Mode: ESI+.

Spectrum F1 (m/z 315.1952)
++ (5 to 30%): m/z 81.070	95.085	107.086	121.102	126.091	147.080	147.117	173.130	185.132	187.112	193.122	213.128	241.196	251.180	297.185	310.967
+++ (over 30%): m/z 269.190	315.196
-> Likely formula C20H26O3 ([M+H]+, ion C20H27O3+). Retention time: 204 s.
Candidates for C20H26O3 [M+H]+, with the chance of each: 12-Oxograndiflorenic acid, C=C1CC23CCC4C(C)(C(=O)O)CCCC4(C)C2=CC(=O)C1C3 (0.13) | C=C1C(=O)C23C=C1CCC2C1(C)CCCC(C)(C(=O)O)C1CC3 (0.06) | not listed (0.81)
Assigned peaks: 81.070 C6H9+ | 95.085 C7H11+ | 107.086 C8H11+ | 121.102 C9H13+ | 147.080 C10H11O+ | 147.117 C11H15+ | 185.132 C14H17+ | 187.112 C13H15O+ | 193.122 C12H17O2+ | 213.128 C15H17O+ | 241.196 C18H25+ | 251.180 C19H23+ | 269.190 C19H25O+ | 297.185 C20H25O2+ | 315.196 C20H27O3+ precursor

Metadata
Species: Rattus norvegicus
Mass spectrometer: Q Exactive
Preparation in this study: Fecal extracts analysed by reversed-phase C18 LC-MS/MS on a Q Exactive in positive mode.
Setting: normal light-dark cycle
Material: feces
Treatment: control diet
Title: ONR Primary - Rat - fecal
